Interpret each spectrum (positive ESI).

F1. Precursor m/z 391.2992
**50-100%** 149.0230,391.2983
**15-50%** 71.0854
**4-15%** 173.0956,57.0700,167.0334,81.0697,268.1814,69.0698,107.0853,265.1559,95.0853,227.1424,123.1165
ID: Fragments with one fitting formula: 123.1165 C9H15+, 107.0853 C8H11+, 95.0853 C7H11+, 81.0697 C6H9+, 71.0854 C5H11+, 69.0698 C5H9+, 57.0700 C4H9+. Eluted at 564 s.

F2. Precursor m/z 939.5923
**50-100%** 939.5926 [C56H84NaO10+ precursor]
**4-15%** 219.1738 [C15H23O+],539.3182
**0-4%** 658.3470,661.4058,684.3632 [C40H53NaO8+•],81.0697 [C6H9+],95.0853 [C7H11+],67.0542 [C5H7+],657.3409,683.3589,631.3980 [C40H55O6+],83.0489 [C5H7O+],659.3517
ID: Likely formula C56H84O10 ([M+Na]+, ion C56H84NaO10+). This scan alone may not settle the call. Estimated probability 0.73. Eluted at 578 s.
Structure candidates for C56H84O10 [M+Na]+, most likely first: CC(C)(C)c1cc(CCC(=O)OCC(CO)(COC(=O)CCc2cc(C(C)(C)C)c(O)c(C(C)(C)C)c2)COC(=O)CCc2cc(C(C)(C)C)c(O)c(C(C)(C)C)c2)cc(C(C)(C)C)c1O 0.36; not listed 0.64

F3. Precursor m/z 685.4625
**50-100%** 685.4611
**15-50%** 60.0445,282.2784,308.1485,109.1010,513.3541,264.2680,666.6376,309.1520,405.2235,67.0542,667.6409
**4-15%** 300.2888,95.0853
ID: Best ion formula, uncertain: C39H66NaO8+. Eluted at 577 s.

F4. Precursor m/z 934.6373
**50-100%** 415.1736 [C23H27O7+],471.2359 [C27H35O7+],527.2986 [C31H43O7+],219.1736 [C15H23O+ (piece *Cc1cc(C(C)(C)C)c(O)c(C(C)(C)C)c1)],163.1112 [C11H15O+]
**15-50%** 83.0489 [C5H7O+],563.2252,637.2978 [C36H45O10+],107.0488 [C7H7O+ hydroxybenzyl],149.0592 [C9H9O2+],581.2360 [C32H37O10+],675.3489,619.2870,731.4119
ID: [M+NH4]+ of C56H84O10, probably CC(C)(C)c1cc(CCC(=O)OCC(CO)(COC(=O)CCc2cc(C(C)(C)C)c(O)c(C(C)(C)C)c2)COC(=O)CCc2cc(C(C)(C)C)c(O)c(C(C)(C)C)c2)cc(C(C)(C)C)c1O. Estimated probability 0.75. Eluted at 576 s.
Structure candidates for C56H84O10 [M+NH4]+, most likely first: CC(C)(C)c1cc(CCC(=O)OCC(CO)(COC(=O)CCc2cc(C(C)(C)C)c(O)c(C(C)(C)C)c2)COC(=O)CCc2cc(C(C)(C)C)c(O)c(C(C)(C)C)c2)cc(C(C)(C)C)c1O 0.75; not listed 0.25

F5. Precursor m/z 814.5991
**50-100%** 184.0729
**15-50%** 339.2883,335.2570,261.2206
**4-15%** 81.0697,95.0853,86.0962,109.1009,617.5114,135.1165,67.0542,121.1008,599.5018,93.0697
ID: Fragments with one fitting formula: 135.1165 C10H15+, 121.1008 C9H13+, 109.1009 C8H13+, 95.0853 C7H11+, 93.0697 C7H9+, 86.0962 C5H12N+, 81.0697 C6H9+, 67.0542 C5H7+. Eluted at 570 s.

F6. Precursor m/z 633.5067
**50-100%** 81.0697 [C6H9+],95.0853 [C7H11+],67.0542 [C5H7+],337.2726 [C21H37O3+]
**15-50%** 109.1010 [C8H13+],261.2207 [C18H29O+],93.0697 [C7H9+],121.1009 [C9H13+],107.0853 [C8H11+],279.2311 [C18H31O2+],135.1165 [C10H15+],69.0698 [C5H9+],353.2677 [C21H37O4+],123.1165 [C9H15+]
ID: Best ion formula, uncertain: C39H69O6+. Eluted at 571 s.

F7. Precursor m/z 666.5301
**50-100%** 67.0542 [C5H7+],81.0697 [C6H9+],109.1009 [C8H13+],95.0853 [C7H11+],337.2726 [C21H37O3+],491.3716 [C30H51O5+],531.4030
**15-50%** 93.0696 [C7H9+],69.0698 [C5H9+],121.1008 [C9H13+],107.0853 [C8H11+],83.0853 [C6H11+],79.0540 [C6H7+],60.0445
ID: Best ion formula, uncertain: C39H72NO7+. This ion alone may not settle the call. Estimated probability 0.62. Eluted at 571 s.

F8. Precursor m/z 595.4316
**50-100%** 595.4317 [C36H60NaO5+ precursor],317.2078 [C18H30NaO3+]
**4-15%** 318.2112
**0-4%** 278.2189,277.2153 [C18H29O2+],279.2223,81.0697 [C6H9+],95.0853 [C7H11+],184.1694,93.0697 [C7H9+],194.1168,135.1167,121.1009,89.0595
ID: Likely formula C36H60O5 ([M+Na]+, ion C36H60NaO5+). Estimated probability 0.81. Eluted at 567 s.

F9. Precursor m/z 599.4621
**50-100%** 599.4609 [C36H64NaO5+ precursor]
**15-50%** 319.2234 [C18H32NaO3+],556.4341
**4-15%** 321.2386 [C18H34NaO3+],278.1379,557.4371,81.0697 [C6H9+],95.0853 [C7H11+],67.0542 [C5H7+],306.2784,290.1376,109.1010 [C8H13+],69.0698 [C5H9+]
**0-4%** 93.0697 [C7H9+]
ID: Best ion formula, uncertain: C36H64NaO5+. Eluted at 573 s.

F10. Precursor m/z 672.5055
**50-100%** 227.1272 [C12H19O4+],399.2364 [C21H35O7+]
**15-50%** 189.1117 [C9H17O4+],109.1009 [C8H13+],125.0958 [C8H13O+],467.3716 [C28H51O5+],97.1010 [C7H13+],381.2261,67.0542 [C5H7+],483.3665 [C28H51O6+],637.4653 [C37H65O8+ loss of H2O + NH3],335.2185,95.0853 [C7H11+],83.0853 [C6H11+]
ID: Best ion formula, uncertain: C37H70NO9+. Eluted at 569 s.

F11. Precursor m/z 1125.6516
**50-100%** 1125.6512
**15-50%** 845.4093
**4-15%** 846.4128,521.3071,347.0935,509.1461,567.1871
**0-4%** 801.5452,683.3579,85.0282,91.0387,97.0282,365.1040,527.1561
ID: Fragments with one fitting formula: 97.0282 C5H5O2+, 91.0387 C3H7O3+, 85.0282 C4H5O2+. Eluted at 561 s.

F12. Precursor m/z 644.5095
**50-100%** 109.1010 [C8H13+],337.2341,467.3717 [C28H51O5+],313.2726 [C19H37O3+],339.2493,227.1271 [C12H19O4+],371.2417 [C20H35O6+],556.4334 [C35H58NO4+ loss of CH12O4],81.0697 [C6H9+],95.0854 [C7H11+],67.0542 [C5H7+]
**15-50%** 173.1170 [C9H17O3+],229.1433 [C12H21O4+],609.4700 [C36H65O7+ loss of H2O + NH3]
ID: Best ion formula, uncertain: C36H70NO8+. This ion alone may not settle the call. Estimated probability 0.75. Eluted at 576 s.

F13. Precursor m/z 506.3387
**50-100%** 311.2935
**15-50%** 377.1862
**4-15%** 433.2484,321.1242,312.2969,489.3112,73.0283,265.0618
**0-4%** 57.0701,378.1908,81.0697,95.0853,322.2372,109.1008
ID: Best ion formula, uncertain: C29H49NO4P+. Eluted at 565 s.

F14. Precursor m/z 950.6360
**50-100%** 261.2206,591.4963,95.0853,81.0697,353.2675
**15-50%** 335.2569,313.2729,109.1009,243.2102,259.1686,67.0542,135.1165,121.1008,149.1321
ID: Fragments with one fitting formula: 149.1321 C11H17+, 135.1165 C10H15+, 121.1008 C9H13+, 109.1009 C8H13+, 95.0853 C7H11+, 81.0697 C6H9+, 67.0542 C5H7+. Eluted at 561 s.

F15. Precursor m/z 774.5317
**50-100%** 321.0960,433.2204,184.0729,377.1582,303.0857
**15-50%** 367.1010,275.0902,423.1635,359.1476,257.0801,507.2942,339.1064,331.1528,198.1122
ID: No annotation. Eluted at 577 s.

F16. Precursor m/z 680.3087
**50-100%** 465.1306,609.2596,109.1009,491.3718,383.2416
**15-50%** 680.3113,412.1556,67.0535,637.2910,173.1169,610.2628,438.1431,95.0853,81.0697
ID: Fragments with one fitting formula: 173.1169 C9H17O3+, 109.1009 C8H13+, 95.0853 C7H11+, 81.0697 C6H9+, 67.0535 C5H7+. Eluted at 574 s.

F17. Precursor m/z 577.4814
**50-100%** 81.0697 [C6H9+],95.0853 [C7H11+],109.1009 [C8H13+],67.0542 [C5H7+]
**15-50%** 123.1165 [C9H15+],83.0853 [C6H11+],69.0698 [C5H9+],279.2310 [C18H31O2+],59.0493 [C3H7O+],97.1010 [C7H13+],57.0700 [C4H9+],121.1009 [C9H13+],137.1321 [C10H17+],71.0854 [C5H11+]
ID: Best ion formula, uncertain: C36H65O5+. Class: Glycerolipids. This scan alone may not settle the call. Estimated probability 0.90. Eluted at 573 s.

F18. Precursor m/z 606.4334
**50-100%** 322.1640 [C17H24NO5+]
**15-50%** 434.2888,276.1587 [C16H22NO3+],304.1535 [C17H22NO4+],71.0854 [C5H11+],606.4328 [C33H61NNaO7+ precursor],57.0701 [C4H9+],95.0853 [C7H11+]
**4-15%** 81.0697 [C6H9+],109.1009 [C8H13+],323.1671,546.4136,279.2312 [C18H31O2+],67.0542 [C5H7+]
ID: Best ion formula, uncertain: C33H61NNaO7+. This ion alone may not settle the call. Estimated probability 0.55. Eluted at 572 s.

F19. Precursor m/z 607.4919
**50-100%** 279.2312 [C18H31O2+],81.0697 [C6H9+],95.0853 [C7H11+],109.1010 [C8H13+],67.0542 [C5H7+]
**15-50%** 123.1166 [C9H15+],194.1172,481.3008,453.3059,311.2574 [C19H35O3+],137.1322 [C10H17+],114.0547,69.0698 [C5H9+],157.0967
ID: Best ion formula, uncertain: C37H67O6+. Eluted at 567 s.

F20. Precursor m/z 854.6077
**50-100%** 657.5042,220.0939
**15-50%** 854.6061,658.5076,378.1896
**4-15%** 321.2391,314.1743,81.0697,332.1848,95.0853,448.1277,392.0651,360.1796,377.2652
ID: Fragments with one fitting formula: 95.0853 C7H11+, 81.0697 C6H9+. Eluted at 575 s.

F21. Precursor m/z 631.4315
**50-100%** 631.4301 [C39H60NaO5+ precursor]
**15-50%** 491.3850 [C32H52NaO2+]
**4-15%** 81.0697 [C6H9+],95.0853 [C7H11+],293.2104 [C18H29O3+],294.2138,351.1924 [C21H28NaO3+],67.0542 [C5H7+],105.0697 [C8H9+],163.0365 [C7H8NaO3+],109.1010 [C8H13+],147.1165 [C11H15+],303.2289 [C18H32NaO2+],93.0697 [C7H9+]
ID: Best ion formula, uncertain: C39H60NaO5+. Estimated probability 0.59. Eluted at 578 s.

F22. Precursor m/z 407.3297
**50-100%** 69.0698 [C5H9+],251.1788 [C19H23+]
**15-50%** 154.0495,210.1120,155.0851 [C12H11+],83.0853 [C6H11+],375.3033 [C28H39+ loss of CH4O],157.1008 [C12H13+],209.1320 [C16H17+],57.0700 [C4H9+],195.1164 [C15H15+],249.1633 [C19H21+]
**4-15%** 407.3316 [C29H43O+ precursor],197.1320 [C15H17+]
ID: Best ion formula, uncertain: C29H43O+. Estimated probability 0.59. Eluted at 576 s.
Structure candidates for C29H46O3 [M+H-2H2O]+, most likely first: COC1C=C2C(=CCC3(C)C2CCC3C(C)C=CC(C)C(C)C)C2(C)CCC(O)CC12O 0.17; not listed 0.83

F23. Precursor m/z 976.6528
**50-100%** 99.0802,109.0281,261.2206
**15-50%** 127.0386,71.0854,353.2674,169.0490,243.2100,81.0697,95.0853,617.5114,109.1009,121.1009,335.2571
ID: Fragments with one fitting formula: 127.0386 C6H7O3+, 121.1009 C9H13+, 109.1009 C8H13+, 109.0281 C6H5O2+, 99.0802 C6H11O+, 95.0853 C7H11+, 81.0697 C6H9+, 71.0854 C5H11+. Eluted at 573 s.

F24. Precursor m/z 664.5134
**50-100%** 293.2117,337.2728 [C21H37O3+]
**15-50%** 629.4752 [C39H65O6+ loss of H2O + NH3],311.2030,81.0698 [C6H9+],95.0854 [C7H11+],67.0542 [C5H7+],367.2471 [C21H35O5+]
**4-15%** 69.0698 [C5H9+],71.0855 [C5H11+],109.1010 [C8H13+],99.0802 [C6H11O+],145.0967,93.0697 [C7H9+]
ID: Likely formula C39H66O7 ([M+NH4]+, ion C39H70NO7+). This scan alone may not settle the call. Estimated probability 0.75. Eluted at 579 s.

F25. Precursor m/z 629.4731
**50-100%** 629.4731 [C37H66NaO6+ precursor],351.2495 [C19H36NaO4+]
**4-15%** 352.2528,95.0853 [C7H11+],109.1009 [C8H13+]
**0-4%** 81.0697 [C6H9+],337.2728 [C21H37O3+],107.0853 [C8H11+],67.0542 [C5H7+],121.1010 [C9H13+],69.0698 [C5H9+],611.4634,83.0853,93.0697
ID: Best ion formula, uncertain: C37H66NaO6+. Eluted at 565 s.

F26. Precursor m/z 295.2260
**50-100%** 277.2155 [C18H29O2+ loss of H2O],71.0854 [C5H11+],179.1426 [C12H19O+],99.0802 [C6H11O+],93.0697 [C7H9+]
**15-50%** 151.1115 [C10H15O+],81.0697 [C6H9+],95.0853 [C7H11+],107.0853 [C8H11+],135.1165 [C10H15+],67.0542 [C5H7+],59.0493 [C3H7O+],121.1010 [C9H13+],69.0698 [C5H9+]
ID: Tentatively the lipid FA 18:3;O (C18H30O3, [M+H]+). Estimated probability 0.55. Eluted at 571 s.

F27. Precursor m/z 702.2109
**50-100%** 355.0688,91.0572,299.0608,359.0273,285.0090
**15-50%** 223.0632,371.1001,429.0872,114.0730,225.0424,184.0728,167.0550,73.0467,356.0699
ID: Reads as siloxane background ion. Estimated probability 0.95. Eluted at 573 s.

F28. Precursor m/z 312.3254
**50-100%** 312.3256 [C20H42NO+ precursor]
**4-15%** 57.0700 [C4H9+]
**0-4%** 71.0854 [C5H11+],73.0282,95.0853 [C7H11+],85.1009 [C6H13+],83.0853 [C6H11+],69.0698 [C5H9+],81.0699 [C6H9+],109.1010 [C8H13+],239.1489,97.1013 [C7H13+],67.0542 [C5H7+],102.0912 [C5H12NO+]
ID: Likely formula C20H41NO ([M+H]+, ion C20H42NO+). Estimated probability 0.86. Eluted at 563 s.

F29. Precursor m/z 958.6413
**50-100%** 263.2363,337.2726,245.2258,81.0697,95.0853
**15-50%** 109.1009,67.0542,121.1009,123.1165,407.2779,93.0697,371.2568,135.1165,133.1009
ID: Fragments with one fitting formula: 135.1165 C10H15+, 133.1009 C10H13+, 123.1165 C9H15+, 121.1009 C9H13+, 109.1009 C8H13+, 95.0853 C7H11+, 93.0697 C7H9+, 81.0697 C6H9+, 67.0542 C5H7+. Eluted at 563 s.

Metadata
Mass spectrometer: Q Exactive
Study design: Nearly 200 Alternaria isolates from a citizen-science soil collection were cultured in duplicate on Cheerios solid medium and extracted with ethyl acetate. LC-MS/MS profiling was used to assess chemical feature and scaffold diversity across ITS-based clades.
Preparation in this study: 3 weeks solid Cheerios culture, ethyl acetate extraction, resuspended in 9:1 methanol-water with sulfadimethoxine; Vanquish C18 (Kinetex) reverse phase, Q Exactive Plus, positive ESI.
Run type: pooled QC
Method: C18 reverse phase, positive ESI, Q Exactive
Data set: Chemical and Genetic Fungal Diversity
